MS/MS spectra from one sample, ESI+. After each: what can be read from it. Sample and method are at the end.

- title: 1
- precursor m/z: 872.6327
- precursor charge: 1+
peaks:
[69.070, 6] <C5H9+>
[81.070, 7] <C6H9+>
[87.044, 7] <C4H7O2+>
[89.060, 41] <C4H9O2+>
[95.086, 6] <C7H11+>
[133.086, 23]
[143.107, 18] <C8H15O2+>
[227.201, 17] <C14H27O2+>
[309.279, 100] <C20H37O2+>
[310.282, 10]
END
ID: C44H90NO15+; most likely C44H86O15 as [M+NH4]+. No structure assigned. Retention 491 s.
Ranked candidates for C44H86O15 [M+NH4]+: CCCCCCCCC=CCCCCCCCC(=O)OCCOCCOCCOCCOCCOCCOCCOCCOCCOCCOCCOCCOCCO (in silico) 0.19; something else 0.81

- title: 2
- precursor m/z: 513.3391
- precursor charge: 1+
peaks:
[217.105, 1] <C8H18NaO5+>
[231.084, 4] <C8H16NaO6+>
[275.110, 32] <C10H20NaO7+>
[276.113, 2]
[455.335, 3] <C24H48NaO6+ (loss of C2H2O2)>
[513.340, 100] <C26H50NaO8+ (precursor)>
END
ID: [M+Na]+ of C26H50O8; probably CCCCCCCCCCCCCCCC(=O)OCCOCCOCCOCCOCC(=O)O or a near isomer. Likely class: Carboxylic acids and derivatives. Retention 491 s.
Ranked candidates for C26H50O8 [M+Na]+: CCCCCCCCCCCCCCCC(=O)OCCOCCOCCOCCOCC(=O)O 0.78; something else 0.22

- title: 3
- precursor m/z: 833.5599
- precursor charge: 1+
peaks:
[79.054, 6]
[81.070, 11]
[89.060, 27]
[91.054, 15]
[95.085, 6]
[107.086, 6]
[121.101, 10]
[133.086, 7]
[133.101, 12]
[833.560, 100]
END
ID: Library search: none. Formula: undetermined. Small ions: 121.101 C9H13+, 107.086 C8H11+, 95.085 C7H11+, 91.054 C7H7+, 89.060 C4H9O2+, 81.070 C6H9+, 79.054 C6H7+. Often a marker: 91.054 (benzyl or tropylium), 89.060 (polyethylene glycol unit); isomers are possible. Retention 492 s.

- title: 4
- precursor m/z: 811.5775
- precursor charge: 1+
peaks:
[55.055, 3]
[69.070, 6] <C5H9+>
[81.070, 6] <C6H9+>
[83.086, 5] <C6H11+>
[87.044, 5] <C4H7O2+>
[89.060, 34] <C4H9O2+>
[95.086, 6] <C7H11+>
[133.086, 16]
[309.279, 100] <C20H37O2+>
[310.282, 10]
END
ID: [M+H]+ of C42H82O14; a weak lead is CCCCCCCCC=CCCCCCCCC(=O)OCCOCCOCCOCCOCCOCCOCCOCCOCCOCCOCCOCCO or something close to it. Retention 492 s.
Ranked candidates for C42H82O14 [M+H]+: CCCCCCCCC=CCCCCCCCC(=O)OCCOCCOCCOCCOCCOCCOCCOCCOCCOCCOCCOCCO 0.62; CCCCCCCCC=CCCCCCCCC(=O)C(O)COCCOCCOCCOCCOCCOCCOCCOCCOCCOCCOCCO 0.04; something else 0.34

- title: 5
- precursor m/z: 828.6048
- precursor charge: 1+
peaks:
[69.070, 4] <C5H9+>
[81.070, 5] <C6H9+>
[87.044, 5] <C4H7O2+>
[89.060, 34] <C4H9O2+>
[95.086, 4] <C7H11+>
[133.086, 19]
[143.107, 22] <C8H15O2+>
[227.201, 21] <C14H27O2+>
[309.279, 100] <C20H37O2+>
[310.282, 9]
END
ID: [M+NH4]+ of C42H82O14; a weak lead is CCCCCCCCC=CCCCCCCCC(=O)OCCOCCOCCOCCOCCOCCOCCOCCOCCOCCOCCOCCO or something close to it. A better scan would help confirm this. Retention 492 s.
Ranked candidates for C42H82O14 [M+NH4]+: CCCCCCCCC=CCCCCCCCC(=O)OCCOCCOCCOCCOCCOCCOCCOCCOCCOCCOCCOCCO 0.59; something else 0.41

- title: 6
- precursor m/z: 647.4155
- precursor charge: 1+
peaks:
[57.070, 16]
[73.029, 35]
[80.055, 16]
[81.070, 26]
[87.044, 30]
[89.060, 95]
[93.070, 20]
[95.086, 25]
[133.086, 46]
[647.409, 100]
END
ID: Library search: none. Ranked ion formulas (unconfirmed): C37H59O9+ (96% of fragment height). Small ions: 95.086 C7H11+, 93.070 C7H9+, 89.060 C4H9O2+, 87.044 C4H7O2+, 81.070 C6H9+, 73.029 C3H5O2+, 57.070 C4H9+. Often a marker: 89.060 (polyethylene glycol unit); isomers are possible. Retention 492 s.

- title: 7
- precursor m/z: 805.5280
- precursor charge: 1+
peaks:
[67.055, 24] <C5H7+>
[81.070, 29] <C6H9+>
[89.060, 26] <C4H9O2+>
[91.054, 17] <C7H7+>
[93.070, 23] <C7H9+>
[95.086, 23] <C7H11+>
[119.086, 16] <C9H11+>
[121.101, 17] <C9H13+>
[131.086, 15]
[805.529, 100] <C40H78NaO14+ (precursor)>
END
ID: C40H78NaO14+; most likely C40H78O14 as [M+Na]+. No structure assigned. This ion alone may not settle the call. Retention 493 s.

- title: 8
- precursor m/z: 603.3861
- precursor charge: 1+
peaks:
[67.055, 3] <C5H7+>
[81.070, 5] <C6H9+>
[87.044, 3] <C4H7O2+>
[89.060, 10]
[93.070, 4] <C7H9+>
[95.086, 5] <C7H11+>
[133.086, 5]
[133.101, 3]
[485.304, 3]
[603.386, 100] <C33H56NaO8+ (precursor)>
END
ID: Ion formula probably C33H56NaO8+. Retention 493 s.

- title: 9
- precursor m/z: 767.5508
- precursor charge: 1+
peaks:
[69.070, 5] <C5H9+>
[81.070, 5] <C6H9+>
[83.086, 4] <C6H11+>
[87.044, 3]
[89.060, 27] <C4H9O2+>
[95.086, 5] <C7H11+>
[97.101, 3]
[133.086, 13]
[309.278, 100] <C20H37O2+>
[310.282, 10]
END
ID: Ion formula probably C40H79O13+. Retention 494 s.
Ranked candidates for C40H78O13 [M+H]+: CCCCCCCCC=CCCCCCCCC(=O)OCCOCCOCCOCCOCCOCCOCCOCCOCCOCCOCCO (in silico) 0.14; something else 0.86

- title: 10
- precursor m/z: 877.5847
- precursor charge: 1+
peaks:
[81.070, 52] <C6H9+>
[87.044, 43] <C4H7O2+>
[89.060, 100] <C4H9O2+>
[91.054, 49] <C7H7+>
[93.070, 50] <C7H9+>
[95.086, 39] <C7H11+>
[119.085, 36] <C9H11+>
[131.085, 44]
[133.086, 43]
[145.101, 37] <C11H13+>
END
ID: Ion formula probably C44H86NaO15+. This ion alone may not settle the call. Retention 495 s.

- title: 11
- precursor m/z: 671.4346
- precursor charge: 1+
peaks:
[57.070, 3]
[81.070, 3]
[87.044, 4]
[89.060, 22] <C4H9O2+>
[95.086, 3]
[133.086, 12]
[177.112, 3]
[283.263, 100] <C18H35O2+>
[284.266, 26]
[671.434, 11] <C34H64NaO11+ (precursor)>
END
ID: Ion formula probably C34H64NaO11+. Retention 496 s.
Ranked candidates for C34H64O11 [M+Na]+: CCCCCCCCC=CCCCCCCCC(=O)OCCOCCOCCOCCOCCOCCOCCOCC(=O)O (in silico) 0.17; something else 0.83

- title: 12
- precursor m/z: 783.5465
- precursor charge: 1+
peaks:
[81.070, 14] <C6H9+>
[87.044, 16] <C4H7O2+>
[89.060, 57] <C4H9O2+>
[95.086, 12] <C7H11+>
[133.086, 29]
[143.107, 52] <C8H15O2+>
[171.138, 9] <C10H19O2+>
[227.201, 45] <C14H27O2+>
[255.232, 10] <C16H31O2+>
[309.278, 100] <C20H37O2+>
END
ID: Ion formula probably C40H79O14+. This ion alone may not settle the call. Retention 497 s.

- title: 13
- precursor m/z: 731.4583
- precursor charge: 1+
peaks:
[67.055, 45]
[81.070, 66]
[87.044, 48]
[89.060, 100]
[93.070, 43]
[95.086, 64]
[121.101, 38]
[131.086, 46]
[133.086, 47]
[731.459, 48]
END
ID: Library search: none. Ranked ion formulas (unconfirmed): C38H67O13+ (100% of fragment height). Small ions: 121.101 C9H13+, 95.086 C7H11+, 93.070 C7H9+, 89.060 C4H9O2+, 87.044 C4H7O2+, 81.070 C6H9+, 67.055 C5H7+. Often a marker: 89.060 (polyethylene glycol unit); isomers are possible. Retention 497 s.

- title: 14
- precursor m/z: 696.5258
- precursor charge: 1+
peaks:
[69.070, 4]
[81.070, 3]
[83.086, 3]
[89.060, 21] <C4H9O2+>
[95.085, 3]
[133.086, 11]
[171.138, 9] <C10H19O2+>
[199.169, 7] <C12H23O2+>
[309.278, 100] <C20H37O2+>
[310.282, 10]
END
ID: [M+NH4]+ of C36H70O11; a weak lead is CCCCCCCCC=CCCCCCCCC(=O)OCCOCCOCCOCCOCCOCCOCCOCCOCCO or something close to it. Likely class: Fatty Acyls. Retention 497 s.
Ranked candidates for C36H70O11 [M+NH4]+: CCCCCCCCC=CCCCCCCCC(=O)OCCOCCOCCOCCOCCOCCOCCOCCOCCO 0.65; something else 0.35

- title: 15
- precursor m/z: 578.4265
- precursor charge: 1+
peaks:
[73.029, 7] <C3H5O2+>
[81.070, 7] <C6H9+>
[87.044, 7] <C4H7O2+>
[89.060, 22] <C4H9O2+>
[95.085, 7] <C7H11+>
[103.039, 8] <C4H7O3+>
[133.086, 12]
[283.263, 15] <C18H35O2+>
[309.278, 100] <C20H37O2+>
[310.282, 8]
END
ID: Ion formula probably C30H60NO9+. Retention 498 s.
Ranked candidates for C30H56O9 [M+NH4]+: CCCCCCCCC=CCCCCCCCC(=O)OCCOCCOCCOCCOCCOCC(=O)O (in silico) 0.12; something else 0.88

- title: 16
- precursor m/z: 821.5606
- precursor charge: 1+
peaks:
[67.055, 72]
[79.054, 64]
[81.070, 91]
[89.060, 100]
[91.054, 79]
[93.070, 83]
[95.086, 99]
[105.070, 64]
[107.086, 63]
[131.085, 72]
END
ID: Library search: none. Formula: undetermined. Small ions: 107.086 C8H11+, 105.070 C8H9+, 95.086 C7H11+, 93.070 C7H9+, 91.054 C7H7+, 89.060 C4H9O2+, 81.070 C6H9+, 79.054 C6H7+, 67.055 C5H7+. Often a marker: 91.054 (benzyl or tropylium), 89.060 (polyethylene glycol unit); isomers are possible. Retention 498 s.

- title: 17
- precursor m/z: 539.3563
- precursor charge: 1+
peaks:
[89.060, 12]
[95.085, 4]
[133.086, 5]
[231.084, 4]
[255.232, 11] <C16H31O2+>
[256.235, 3]
[275.110, 5] <C10H20NaO7+>
[283.263, 100] <C18H35O2+>
[284.266, 27]
[539.356, 20] <C28H52NaO8+ (precursor)>
END
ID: C28H52NaO8+; most likely C28H52O8 as [M+Na]+. No structure assigned. Retention 500 s.
Ranked candidates for C28H52O8 [M+Na]+: CCCCCCCCC=CCCCCCCCC(=O)OCCOCCOCCOCCOCC(=O)O (in silico) 0.19; something else 0.81

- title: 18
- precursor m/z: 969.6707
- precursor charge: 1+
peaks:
[67.055, 42] <C5H7+>
[79.055, 41] <C6H7+>
[81.070, 58] <C6H9+>
[87.044, 57] <C4H7O2+>
[89.060, 100] <C4H9O2+>
[91.054, 57] <C7H7+>
[93.070, 51] <C7H9+>
[95.086, 45] <C7H11+>
[131.086, 39]
[133.086, 38]
END
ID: C48H98NaO17+; most likely C48H98O17 as [M+Na]+. No structure assigned. This ion alone may not settle the call. Retention 501 s.

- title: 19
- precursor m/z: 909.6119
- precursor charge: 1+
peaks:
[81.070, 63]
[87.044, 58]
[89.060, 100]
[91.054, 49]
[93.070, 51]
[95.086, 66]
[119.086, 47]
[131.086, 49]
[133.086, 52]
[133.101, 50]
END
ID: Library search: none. Formula: undetermined. Small ions: 119.086 C9H11+, 95.086 C7H11+, 93.070 C7H9+, 91.054 C7H7+, 89.060 C4H9O2+, 87.044 C4H7O2+, 81.070 C6H9+. Often a marker: 91.054 (benzyl or tropylium), 89.060 (polyethylene glycol unit); isomers are possible. Retention 501 s.

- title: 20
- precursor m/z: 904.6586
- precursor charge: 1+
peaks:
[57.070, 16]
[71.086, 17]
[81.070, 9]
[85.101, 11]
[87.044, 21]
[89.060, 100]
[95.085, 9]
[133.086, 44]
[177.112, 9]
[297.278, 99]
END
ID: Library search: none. Formula: undetermined. Small ions: 95.085 C7H11+, 89.060 C4H9O2+, 87.044 C4H7O2+, 85.101 C6H13+, 81.070 C6H9+, 71.086 C5H11+, 57.070 C4H9+. Often a marker: 89.060 (polyethylene glycol unit); isomers are possible. Retention 501 s.

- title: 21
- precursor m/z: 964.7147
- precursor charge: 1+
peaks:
[67.055, 25] <C5H7+>
[79.055, 28] <C6H7+>
[81.070, 47] <C6H9+>
[87.044, 41] <C4H7O2+>
[89.060, 100] <C4H9O2+>
[91.054, 28] <C7H7+>
[93.070, 33] <C7H9+>
[95.086, 31] <C7H11+>
[131.085, 29]
[133.086, 46]
END
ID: C48H102NO17+; most likely C48H98O17 as [M+NH4]+. No structure assigned. A better scan would help confirm this. Retention 502 s.
Ranked candidates for C48H98O17 [M+NH4]+: CCCCCCCCCCCCCCCCOCCOCCOCCOCCOCCOCCOCCOCCOCCOCCOCCOCCOCCOCCOCCOCCO 0.30; something else 0.70

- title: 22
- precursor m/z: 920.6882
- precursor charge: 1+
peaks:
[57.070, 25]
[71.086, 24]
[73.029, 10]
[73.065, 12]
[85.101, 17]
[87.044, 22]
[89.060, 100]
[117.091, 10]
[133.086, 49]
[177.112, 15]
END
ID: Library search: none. Formula: undetermined. Small ions: 117.091 C6H13O2+, 89.060 C4H9O2+, 87.044 C4H7O2+, 85.101 C6H13+, 73.065 C4H9O+, 73.029 C3H5O2+, 71.086 C5H11+, 57.070 C4H9+. Often a marker: 89.060 (polyethylene glycol unit); isomers are possible. Retention 502 s.

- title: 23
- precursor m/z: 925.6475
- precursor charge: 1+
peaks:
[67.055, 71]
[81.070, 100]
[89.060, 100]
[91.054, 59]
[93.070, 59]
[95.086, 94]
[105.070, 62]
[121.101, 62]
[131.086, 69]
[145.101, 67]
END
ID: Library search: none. Formula: undetermined. Small ions: 145.101 C11H13+, 121.101 C9H13+, 105.070 C8H9+, 95.086 C7H11+, 93.070 C7H9+, 91.054 C7H7+, 89.060 C4H9O2+, 81.070 C6H9+, 67.055 C5H7+. Often a marker: 91.054 (benzyl or tropylium), 89.060 (polyethylene glycol unit); isomers are possible. Retention 502 s.

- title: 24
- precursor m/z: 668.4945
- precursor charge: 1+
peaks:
[57.070, 4] <C4H9+>
[89.060, 3]
[143.107, 18] <C8H15O2+>
[171.138, 100] <C10H19O2+>
[172.141, 4]
[199.169, 98] <C12H23O2+>
[200.173, 5]
[227.201, 16] <C14H27O2+>
[297.278, 7] <C19H37O2+>
[298.282, 2]
END
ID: [M+NH4]+ of C34H66O11; best candidate, uncertain: CCCCCCCCCC(=O)OCCOCCOCCOCCOCCOCCOCCOCCOC(=O)CCCCCCC. Retention 503 s.
Ranked candidates for C34H66O11 [M+NH4]+: CCCCCCCCCC(=O)OCCOCCOCCOCCOCCOCCOCCOCCOC(=O)CCCCCCC 0.52; CCCCCCCCCC(=O)OCCOCCOCCOCCOCCOCCOCCOCCOC(=O)C(CC)CCCC 0.18; something else 0.30

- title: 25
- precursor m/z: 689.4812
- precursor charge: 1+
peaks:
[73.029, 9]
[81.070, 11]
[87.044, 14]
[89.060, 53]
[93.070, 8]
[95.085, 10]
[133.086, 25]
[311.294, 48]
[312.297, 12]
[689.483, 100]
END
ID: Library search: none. Ranked ion formulas (unconfirmed): C37H69O11+ (95% of fragment height). The first would be C37H68O11 as [M+H]+. Assuming C37H69O11+: fragments: 311.294 C20H39O2+, 95.085 C7H11+, 93.070 C7H9+, 87.044 C4H7O2+, 81.070 C6H9+, 73.029 C3H5O2+. Retention 504 s.

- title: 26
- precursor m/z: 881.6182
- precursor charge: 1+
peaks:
[67.055, 32] <C5H7+>
[81.070, 47] <C6H9+>
[87.044, 46] <C4H7O2+>
[89.060, 100] <C4H9O2+>
[93.070, 36] <C7H9+>
[95.085, 41] <C7H11+>
[131.085, 35]
[133.086, 39]
[227.200, 34] <C14H27O2+>
[881.614, 48] <C44H90NaO15+ (precursor)>
END
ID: C44H90NaO15+; most likely C44H90O15 as [M+Na]+. No structure assigned. This ion alone may not settle the call. Retention 504 s.

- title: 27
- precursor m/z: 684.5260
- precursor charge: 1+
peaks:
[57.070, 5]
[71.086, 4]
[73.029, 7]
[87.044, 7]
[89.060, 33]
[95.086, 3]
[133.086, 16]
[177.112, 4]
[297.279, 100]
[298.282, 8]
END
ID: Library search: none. Ranked ion formulas (unconfirmed): C35H74NO11+ (89% of fragment height). Small ions: 89.060 C4H9O2+, 87.044 C4H7O2+, 73.029 C3H5O2+. Often a marker: 89.060 (polyethylene glycol unit); isomers are possible. Retention 504 s.

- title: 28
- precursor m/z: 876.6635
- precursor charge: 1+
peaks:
[57.070, 23] <C4H9+>
[71.086, 22] <C5H11+>
[73.029, 17] <C3H5O2+>
[85.101, 17] <C6H13+>
[87.044, 22] <C4H7O2+>
[89.060, 100] <C4H9O2+>
[133.086, 47]
[177.112, 15]
[283.263, 20] <C18H35O2+>
[284.266, 16]
END
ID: [M+NH4]+ of C44H90O15; a weak lead is CCCCCCCCCCCCCCCCOCCOCCOCCOCCOCCOCCOCCOCCOCCOCCOCCOCCOCCOCCO or something close to it. Likely class: Organooxygen compounds. Retention 504 s.
Ranked candidates for C44H90O15 [M+NH4]+: CCCCCCCCCCCCCCCCOCCOCCOCCOCCOCCOCCOCCOCCOCCOCCOCCOCCOCCOCCO 0.56; something else 0.44

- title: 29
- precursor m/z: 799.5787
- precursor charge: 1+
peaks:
[67.055, 5] <C5H7+>
[81.070, 6] <C6H9+>
[87.044, 7] <C4H7O2+>
[89.060, 32] <C4H9O2+>
[95.086, 6] <C7H11+>
[109.101, 4]
[133.086, 16]
[283.264, 5] <C18H35O2+>
[297.279, 100] <C19H37O2+>
[298.282, 10]
END
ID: Ion formula probably C41H83O14+. This ion alone may not settle the call. Retention 504 s.

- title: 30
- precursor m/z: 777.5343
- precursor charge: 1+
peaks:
[67.055, 11] <C5H7+>
[79.054, 11] <C6H7+>
[81.070, 15] <C6H9+>
[89.060, 19] <C4H9O2+>
[91.054, 11] <C7H7+>
[93.070, 13] <C7H9+>
[95.086, 14] <C7H11+>
[119.086, 10] <C9H11+>
[131.086, 11]
[777.534, 100] <C39H78NaO13+ (precursor)>
END
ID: C39H78NaO13+; most likely C39H78O13 as [M+Na]+. No structure assigned. This ion alone may not settle the call. Retention 505 s.

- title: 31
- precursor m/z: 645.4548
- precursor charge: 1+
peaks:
[81.070, 6] <C6H9+>
[87.044, 6] <C4H7O2+>
[89.060, 16] <C4H9O2+>
[93.070, 4] <C7H9+>
[95.086, 6] <C7H11+>
[121.101, 4] <C9H13+>
[133.086, 7]
[311.294, 20] <C20H39O2+>
[312.298, 4]
[645.458, 100] <C33H66NaO10+ (precursor)>
END
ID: Ion formula probably C33H66NaO10+. This ion alone may not settle the call. Retention 505 s.

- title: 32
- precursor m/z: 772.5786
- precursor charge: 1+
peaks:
[57.070, 2]
[71.086, 2]
[87.044, 3]
[89.060, 26] <C4H9O2+>
[133.086, 14]
[177.112, 3]
[297.279, 100] <C19H37O2+>
[298.282, 8]
END
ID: C39H82NO13+; most likely C39H78O13 as [M+NH4]+. No structure assigned. Retention 505 s.
Ranked candidates for C39H78O13 [M+NH4]+: CCCCCCCCCCCCCCCCC(=O)OCCOCCOCCOCCOCCOCCOCCOCCOCCOCCOCCO (in silico) 0.19; something else 0.81

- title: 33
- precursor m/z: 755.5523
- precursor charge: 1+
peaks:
[57.070, 3]
[67.055, 3]
[81.070, 5] <C6H9+>
[87.044, 4]
[89.060, 22] <C4H9O2+>
[95.086, 5] <C7H11+>
[121.101, 3]
[133.086, 11]
[297.279, 100] <C19H37O2+>
[298.282, 8]
END
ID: Ion formula probably C39H79O13+. This ion alone may not settle the call. Retention 506 s.

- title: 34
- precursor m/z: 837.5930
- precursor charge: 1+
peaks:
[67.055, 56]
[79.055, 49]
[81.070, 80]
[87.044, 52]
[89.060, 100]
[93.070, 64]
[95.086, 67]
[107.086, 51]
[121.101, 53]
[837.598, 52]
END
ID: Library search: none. Formula: undetermined. Small ions: 121.101 C9H13+, 107.086 C8H11+, 95.086 C7H11+, 93.070 C7H9+, 89.060 C4H9O2+, 87.044 C4H7O2+, 81.070 C6H9+, 79.055 C6H7+, 67.055 C5H7+. Often a marker: 89.060 (polyethylene glycol unit); isomers are possible. Retention 506 s.

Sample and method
Sample origin: Homo sapiens
Instrument: Q Exactive
This injection: extract: 90% methanol; method: C18 RP-UHPLC Q Exactive positive; material: feces; swab type: S1
Dataset: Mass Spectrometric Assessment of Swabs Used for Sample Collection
Tags: Swab, metabolomics, GNPS, feces
Repository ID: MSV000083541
